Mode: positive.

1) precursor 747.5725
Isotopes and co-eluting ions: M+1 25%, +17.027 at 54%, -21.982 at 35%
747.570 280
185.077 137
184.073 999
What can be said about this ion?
[M+H]+ of PC 33:1, C41H80NO8P. What was isolated is the M+1 isotope of that ion. Retention 7.2 min. CE 23.

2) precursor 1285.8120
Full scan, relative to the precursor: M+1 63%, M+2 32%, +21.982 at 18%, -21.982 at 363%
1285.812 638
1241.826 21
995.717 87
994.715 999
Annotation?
Likely formula C65H118N2O21 ([M+Na]+, ion C65H118N2NaO21+). Retention 7.1 min. CE 23.
Structure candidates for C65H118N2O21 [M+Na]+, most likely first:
- 0.19 GM3 d18:1/24:1, CCCCCCCCC=CCCCCCCCCCCCCCC(=O)NC(COC1OC(CO)C(OC2OC(CO)C(O)C(OC3(C(=O)O)CC(O)C(NC(C)=O)C(C(O)C(O)CO)O3)C2O)C(O)C1O)C(O)C=CCCCCCCCCCCCCC
- 0.06 CCCCCC=CC=CCCCCCCCCCCCCC(=O)NC(COC1OC(CO)C(OC2OC(CO)C(O)C(OC3(C(=O)O)CC(O)C(NC(C)=O)C(C(O)C(O)CO)O3)C2O)C(O)C1O)C(O)CCCCCCCCCCCCCCCCC
- 0.05 CCCCCCC=CCCCCCCCCCC(=O)NC(COC1OC(CO)C(OC2OC(CO)C(O)C(OC3(C(=O)O)CC(O)C(NC(C)=O)C(C(O)C(O)CO)O3)C2O)C(O)C1O)C(O)C=CCCCCCCCCCCCCCCCCCCC
- 0.70 other
Peak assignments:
- m/z 1285.812 C65H118N2NaO21+ (precursor)
- m/z 994.715 C54H101NNaO13+

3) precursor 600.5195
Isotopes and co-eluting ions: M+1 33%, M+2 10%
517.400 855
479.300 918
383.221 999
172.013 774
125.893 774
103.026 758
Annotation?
The ion is C35H70NO6+. A better scan would help confirm this. Retention 7.3 min. CE 23.

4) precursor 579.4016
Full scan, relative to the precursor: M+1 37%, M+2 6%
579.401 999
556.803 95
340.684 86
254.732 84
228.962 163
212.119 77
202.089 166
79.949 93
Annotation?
Ion formula probably C32H60KO6+. This ion alone may not settle the call. Retention 7.3 min. CE 23.

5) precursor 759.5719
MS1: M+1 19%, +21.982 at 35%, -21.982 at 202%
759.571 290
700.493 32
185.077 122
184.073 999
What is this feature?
A weak lead: PC 34:2, C42H80NO8P, [M+H]+. What was isolated is the M+1 isotope of that ion. Retention 7.1 min. CE 23.

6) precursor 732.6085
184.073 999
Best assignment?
The ion is C41H84N2O6P+. What was isolated is the M+1 isotope of that ion. The spectrum may be mixed. Retention 7.3 min. CE 23.

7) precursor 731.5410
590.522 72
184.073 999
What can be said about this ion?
The ion is C40H77NO8P+. Likely class: Glycerophospholipids. What was isolated is the M+1 isotope of that ion. The spectrum may be mixed. Retention 7.3 min. CE 23.

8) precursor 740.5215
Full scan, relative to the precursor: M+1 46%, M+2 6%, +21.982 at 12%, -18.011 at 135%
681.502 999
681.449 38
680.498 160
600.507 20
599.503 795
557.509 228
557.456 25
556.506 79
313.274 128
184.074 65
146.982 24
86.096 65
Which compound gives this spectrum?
The ion is C41H75NO8P+. Retention 7.1 min. CE 23.

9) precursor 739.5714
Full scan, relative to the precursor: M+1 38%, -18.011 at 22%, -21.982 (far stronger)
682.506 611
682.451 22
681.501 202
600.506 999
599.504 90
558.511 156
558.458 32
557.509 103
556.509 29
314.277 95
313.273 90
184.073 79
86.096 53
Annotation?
Ion formula probably C40H81N2NaO6P+. A better scan would help confirm this. Retention 7.1 min. CE 23.

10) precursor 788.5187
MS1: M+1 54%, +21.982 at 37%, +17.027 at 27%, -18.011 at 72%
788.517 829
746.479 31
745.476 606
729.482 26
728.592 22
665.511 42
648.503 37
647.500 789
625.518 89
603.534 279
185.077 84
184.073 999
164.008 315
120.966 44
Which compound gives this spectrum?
Ion formula probably C43H76NNaO8P+. Retention 7.2 min. CE 23.
Peak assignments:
- m/z 788.517 C43H76NNaO8P+ (precursor)
- m/z 745.476 C41H71NaO8P+
- m/z 647.500 C41H68NaO4+
- m/z 164.008 C2H8NNaO4P+

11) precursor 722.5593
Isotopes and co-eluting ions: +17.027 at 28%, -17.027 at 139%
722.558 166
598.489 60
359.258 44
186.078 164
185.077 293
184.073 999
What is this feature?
Likely the lipid PC 31:0 (C39H78NO8P, [M+H]+). What was isolated is the M+2 isotope of that ion. Retention 7.3 min. CE 23.

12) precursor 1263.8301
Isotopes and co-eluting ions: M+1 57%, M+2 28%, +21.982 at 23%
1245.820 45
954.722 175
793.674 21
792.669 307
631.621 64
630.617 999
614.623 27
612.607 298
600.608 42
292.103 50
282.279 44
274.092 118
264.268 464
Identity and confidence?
The ion is C65H119N2O21+. Some main peaks are unassigned, so the spectrum may be mixed. Retention 7.1 min. CE 23.

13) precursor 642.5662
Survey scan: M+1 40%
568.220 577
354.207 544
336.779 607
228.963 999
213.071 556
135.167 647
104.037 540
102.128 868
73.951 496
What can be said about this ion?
The ion is C38H76NO6+. A better scan would help confirm this. Some main peaks are unassigned, so the spectrum may be mixed. Retention 7.4 min. CE 23.

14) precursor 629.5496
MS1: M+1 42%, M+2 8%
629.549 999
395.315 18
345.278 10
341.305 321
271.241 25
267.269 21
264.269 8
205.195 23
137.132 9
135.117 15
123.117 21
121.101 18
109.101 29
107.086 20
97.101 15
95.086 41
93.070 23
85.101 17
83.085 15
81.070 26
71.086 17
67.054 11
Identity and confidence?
Ion formula probably C41H73O4+. Retention 7.1 min. CE 23.
Peak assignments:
- m/z 629.549 C41H73O4+ (precursor)
- m/z 395.315 C24H43O4+
- m/z 341.305 C21H41O3+
- m/z 271.241 C20H31+
- m/z 267.269 C18H35O+
- m/z 205.195 C15H25+
- m/z 135.117 C10H15+
- m/z 123.117 C9H15+
- m/z 121.101 C9H13+
- m/z 109.101 C8H13+
- m/z 107.086 C8H11+
- m/z 97.101 C7H13+
- m/z 95.086 C7H11+
- m/z 93.070 C7H9+
- m/z 85.101 C6H13+
- m/z 83.085 C6H11+
- m/z 81.070 C6H9+
- m/z 71.086 C5H11+

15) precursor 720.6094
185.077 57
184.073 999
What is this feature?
[M+H]+ of SM 35:0;O2, C40H83N2O6P. What was isolated is the M+1 isotope of that ion. The spectrum may be mixed. Retention 7.2 min. CE 23.

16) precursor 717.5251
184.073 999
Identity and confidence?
The ion is C39H75NO8P+. Likely class: Glycerophospholipids. What was isolated is the M+1 isotope of that ion. The spectrum may be mixed. Retention 7.1 min. CE 23.

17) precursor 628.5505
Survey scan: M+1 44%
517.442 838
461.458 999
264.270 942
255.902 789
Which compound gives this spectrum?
Ion formula probably C37H74NO6+. A better scan would help confirm this. Retention 7.3 min. CE 23.

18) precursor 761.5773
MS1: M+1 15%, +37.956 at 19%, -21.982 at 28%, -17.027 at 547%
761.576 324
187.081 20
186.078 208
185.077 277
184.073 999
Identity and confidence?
Ion formula probably C41H82N2O8P+. This ion alone may not settle the call. Retention 7.2 min. CE 23.
Peak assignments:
- m/z 761.576 C41H82N2O8P+ (precursor)
- m/z 184.073 C5H15NO4P+

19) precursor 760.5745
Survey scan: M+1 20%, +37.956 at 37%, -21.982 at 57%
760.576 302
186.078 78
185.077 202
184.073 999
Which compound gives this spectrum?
[M+H]+ of C42H80NO8P; a weak lead is PE-NMe(18:1(9Z)/18:1(11Z)), CCCCCCC=CCCCCCCCCCC(=O)OC(COC(=O)CCCCCCCC=CCCCCCCCC)COP(=O)(O)OCCNC or something close to it. What was isolated is the M+2 isotope of that ion. Retention 7.1 min. CE 23.

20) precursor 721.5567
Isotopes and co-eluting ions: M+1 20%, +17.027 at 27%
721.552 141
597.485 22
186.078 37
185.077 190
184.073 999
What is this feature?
[M+H]+ of PC 31:0, C39H78NO8P. What was isolated is the M+1 isotope of that ion. Retention 7.2 min. CE 23.

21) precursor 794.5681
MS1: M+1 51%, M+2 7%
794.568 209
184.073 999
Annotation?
Likely formula C45H80NO8P ([M+H]+, ion C45H81NO8P+). Likely class: Glycerophospholipids. A better scan would help confirm this. Retention 7.2 min. CE 23.
Peak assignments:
- m/z 794.568 C45H81NO8P+ (precursor)
- m/z 184.073 C5H15NO4P+

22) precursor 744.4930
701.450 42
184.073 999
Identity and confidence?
Ion formula probably C41H72NNaO7P+. The spectrum may be mixed. Retention 7.2 min. CE 23.
Peak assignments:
- m/z 701.450 C39H67NaO7P+

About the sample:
Sample origin: Homo sapiens
Mass spectrometer: Thermo Orbitrap Exploris 240
Treatment: HCMV infection (TB40/E-GFP)
Time: 48 hours post infection
Material: cultured fibroblast cells
Strain: HFF-hTERT fibroblasts
Sample: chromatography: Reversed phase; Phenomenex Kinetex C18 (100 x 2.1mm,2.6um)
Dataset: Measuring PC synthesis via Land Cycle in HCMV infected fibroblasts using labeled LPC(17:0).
